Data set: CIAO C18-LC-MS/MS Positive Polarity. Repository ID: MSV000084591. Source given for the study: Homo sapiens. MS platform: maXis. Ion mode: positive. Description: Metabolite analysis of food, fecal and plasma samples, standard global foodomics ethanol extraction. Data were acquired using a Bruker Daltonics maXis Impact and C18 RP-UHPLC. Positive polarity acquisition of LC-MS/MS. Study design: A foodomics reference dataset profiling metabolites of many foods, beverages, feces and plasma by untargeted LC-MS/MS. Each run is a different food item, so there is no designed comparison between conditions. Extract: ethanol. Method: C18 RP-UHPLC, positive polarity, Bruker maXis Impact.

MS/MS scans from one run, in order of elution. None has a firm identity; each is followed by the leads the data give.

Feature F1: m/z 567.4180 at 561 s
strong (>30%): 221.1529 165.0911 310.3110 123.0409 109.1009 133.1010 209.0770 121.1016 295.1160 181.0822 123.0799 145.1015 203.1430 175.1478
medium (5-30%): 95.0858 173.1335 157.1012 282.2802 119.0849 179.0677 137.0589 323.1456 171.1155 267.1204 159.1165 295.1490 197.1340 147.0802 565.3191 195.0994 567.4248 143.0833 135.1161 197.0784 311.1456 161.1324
Tentative composition C40H55O2+. Class: Prenol lipids.
Possible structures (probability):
  Lutein 5,6-epoxide, CC(C=CC=C(C)C=CC1C(C)=CC(O)CC1(C)C)=CC=CC=C(C)C=CC=C(C)C=CC12OC1(C)CC(O)CC2(C)C as [M+H-H2O]+ 0.05
  CC(C)=CCCC(C)=CC=CC(C)=CC=CC(C)=CC=CC=C(C)C=CC=C(C)C=CC=C(C)C(=O)C(O)C=C(C)C as [M+H]+ 0.04
  4-Oxogazaniaxanthin, CC(C)=CCCC(C)=CC=CC(C)=CC=CC(C)=CC=CC=C(C)C=CC=C(C)C=CC1=C(C)C(=O)C(O)CC1(C)C as [M+H]+ 0.04
  other 0.87
Peaks:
  m/z 567.4248 precursor
  m/z 295.1490 C23H19+
  m/z 221.1529 C14H21O2+
  m/z 203.1430 C14H19O+
  m/z 175.1478 C13H19+
  m/z 173.1335 C13H17+
  m/z 165.0911 C10H13O2+
  m/z 161.1324 C12H17+
  m/z 159.1165 C12H15+
  m/z 157.1012 C12H13+
  m/z 147.0802 C10H11O+
  m/z 145.1015 C11H13+
  m/z 137.0589 C8H9O2+
  m/z 135.1161 C10H15+
  m/z 133.1010 C10H13+
  m/z 121.1016 C9H13+
  m/z 119.0849 C9H11+
  m/z 109.1009 C8H13+
  m/z 95.0858 C7H11+

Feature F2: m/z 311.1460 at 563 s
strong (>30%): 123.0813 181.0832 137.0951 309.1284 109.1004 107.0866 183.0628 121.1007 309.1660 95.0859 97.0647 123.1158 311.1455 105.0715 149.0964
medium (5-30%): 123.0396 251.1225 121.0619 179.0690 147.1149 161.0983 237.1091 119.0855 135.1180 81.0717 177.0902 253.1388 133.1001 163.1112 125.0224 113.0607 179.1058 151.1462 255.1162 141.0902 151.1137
Losses from the precursor: C5H8O4 to 179.1058. Low-mass fragments fit 149.0964 C10H13O+, 121.1007 C9H13+, 119.0855 C9H11+, 113.0607 C6H9O2+, 109.1004 C8H13+, 95.0859 C7H11+.

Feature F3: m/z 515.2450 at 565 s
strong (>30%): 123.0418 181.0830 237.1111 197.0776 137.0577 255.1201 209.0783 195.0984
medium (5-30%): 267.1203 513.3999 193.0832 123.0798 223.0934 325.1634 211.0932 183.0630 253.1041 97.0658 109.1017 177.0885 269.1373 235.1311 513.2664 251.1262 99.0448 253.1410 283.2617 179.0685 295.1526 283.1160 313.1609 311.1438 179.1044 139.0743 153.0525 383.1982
Tentative composition C23H40NaO11+. A better scan would help confirm this.
Peaks:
  m/z 313.1609 C14H26NaO6+
  m/z 283.2617 C18H35O2+
  m/z 267.1203 C12H20NaO5+
  m/z 255.1201 C11H20NaO5+
  m/z 253.1410 C12H22NaO4+
  m/z 253.1041 C11H18NaO5+
  m/z 235.1311 C12H20NaO3+
  m/z 223.0934 C10H16NaO4+
  m/z 211.0932 C9H16NaO4+
  m/z 209.0783 C9H14NaO4+
  m/z 197.0776 C8H14NaO4+
  m/z 195.0984 C9H16NaO3+
  m/z 193.0832 C9H14NaO3+
  m/z 183.0630 C7H12NaO4+
  m/z 181.0830 C8H14NaO3+
  m/z 179.1044 C9H16NaO2+
  m/z 179.0685 C8H12NaO3+
  m/z 177.0885 C9H14NaO2+
  m/z 153.0525 C6H10NaO3+
  m/z 139.0743 C8H11O2+
  m/z 137.0577 C6H10NaO2+
  m/z 109.1017 C8H13+
  m/z 99.0448 C5H7O2+
  m/z 97.0658 C6H9O+

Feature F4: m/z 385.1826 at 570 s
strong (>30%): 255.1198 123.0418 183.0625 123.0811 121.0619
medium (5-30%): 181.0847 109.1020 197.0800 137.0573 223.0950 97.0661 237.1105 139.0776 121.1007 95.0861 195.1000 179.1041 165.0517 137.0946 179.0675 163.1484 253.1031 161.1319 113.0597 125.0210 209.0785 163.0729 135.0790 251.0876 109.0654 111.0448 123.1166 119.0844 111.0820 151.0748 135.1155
Tentative formulas, best first: C17H30NaO8+ (score 0.15, explains 92%). Low-mass fragments fit 163.1484 C12H19+, 161.1319 C12H17+, 123.1166 C9H15+, 121.1007 C9H13+, 111.0448 C6H7O2+, 109.1020 C8H13+, 109.0654 C7H9O+, 95.0861 C7H11+.

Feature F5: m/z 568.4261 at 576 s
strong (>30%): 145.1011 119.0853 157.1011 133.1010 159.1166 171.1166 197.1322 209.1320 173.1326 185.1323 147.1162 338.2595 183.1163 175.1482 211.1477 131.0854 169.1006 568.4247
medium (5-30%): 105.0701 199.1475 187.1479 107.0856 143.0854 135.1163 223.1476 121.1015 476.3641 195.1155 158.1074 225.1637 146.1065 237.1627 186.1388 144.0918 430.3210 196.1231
Tentative formulas, best first: C36H59NO2P+ (score 0.09, explains 100%). Low-mass fragments fit 173.1326 C13H17+, 171.1166 C13H15+, 169.1006 C13H13+, 159.1166 C12H15+, 157.1011 C12H13+, 147.1162 C11H15+, 145.1011 C11H13+, 143.0854 C11H11+, 135.1163 C10H15+, 133.1010 C10H13+, 131.0854 C10H11+, 121.1015 C9H13+, 119.0853 C9H11+, 107.0856 C8H11+, 105.0701 C8H9+.

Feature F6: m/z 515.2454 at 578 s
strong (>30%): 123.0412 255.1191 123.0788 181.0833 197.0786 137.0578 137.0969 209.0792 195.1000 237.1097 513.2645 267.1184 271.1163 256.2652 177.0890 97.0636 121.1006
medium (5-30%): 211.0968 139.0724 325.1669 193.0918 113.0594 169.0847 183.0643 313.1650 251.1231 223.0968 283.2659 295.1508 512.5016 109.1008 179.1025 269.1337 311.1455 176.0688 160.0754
Tentative composition C23H40NaO11+. A better scan would help confirm this.
Peaks:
  m/z 313.1650 C16H25O6+
  m/z 311.1455 C14H24NaO6+
  m/z 295.1508 C14H24NaO5+
  m/z 269.1337 C21H17+
  m/z 267.1184 C21H15+
  m/z 255.1191 C11H20NaO5+
  m/z 237.1097 C11H18NaO4+
  m/z 223.0968 C12H15O4+
  m/z 211.0968 C11H15O4+
  m/z 209.0792 C9H14NaO4+
  m/z 197.0786 C8H14NaO4+
  m/z 195.1000 C9H16NaO3+
  m/z 183.0643 C9H11O4+
  m/z 181.0833 C8H14NaO3+
  m/z 177.0890 C9H14NaO2+
  m/z 139.0724 C6H12NaO2+
  m/z 137.0969 C9H13O+
  m/z 137.0578 C6H10NaO2+
  m/z 121.1006 C9H13+
  m/z 113.0594 C6H9O2+
  m/z 109.1008 C8H13+

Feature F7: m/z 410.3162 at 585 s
strong (>30%): 151.0752 191.1060
medium (5-30%): 189.0906 150.0680 109.1020 121.1011 135.1163 123.0808 107.0845 163.0736 147.1168 161.1329 149.1321 133.1010 95.0848 81.0705 152.0789 217.1214 192.1104 123.1170 123.0424 135.0801 177.0908 165.0905 203.1063 159.1172 223.0974 190.0974 145.1020 237.1100 119.0862
weak (<5%): 209.0781 189.1666 105.0678 111.0812 93.0700
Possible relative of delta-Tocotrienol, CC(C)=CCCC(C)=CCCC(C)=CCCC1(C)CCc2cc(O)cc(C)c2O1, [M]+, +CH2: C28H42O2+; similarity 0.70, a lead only. Low-mass fragments fit 161.1329 C12H17+, 159.1172 C12H15+, 149.1321 C11H17+, 147.1168 C11H15+, 145.1020 C11H13+, 135.1163 C10H15+, 133.1010 C10H13+, 123.1170 C9H15+, 121.1011 C9H13+, 119.0862 C9H11+, 109.1020 C8H13+, 95.0848 C7H11+, 81.0705 C6H9+.

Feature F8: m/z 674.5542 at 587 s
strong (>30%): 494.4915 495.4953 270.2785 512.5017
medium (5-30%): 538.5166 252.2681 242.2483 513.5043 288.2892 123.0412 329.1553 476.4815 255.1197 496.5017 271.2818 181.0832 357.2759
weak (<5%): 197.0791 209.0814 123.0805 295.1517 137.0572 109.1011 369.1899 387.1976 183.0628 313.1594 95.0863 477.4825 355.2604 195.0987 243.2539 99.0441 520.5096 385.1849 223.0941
C38H76NO8+; most likely C38H75NO8 as [M+H]+. No structure assigned.
Peaks:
  m/z 538.5166 C34H68NO3+
  m/z 512.5017 C32H66NO3+
  m/z 494.4915 C32H64NO2+
  m/z 476.4815 C32H62NO+
  m/z 288.2892 C17H38NO2+
  m/z 270.2785 C17H36NO+
  m/z 252.2681 C17H34N+
  m/z 242.2483 C15H32NO+
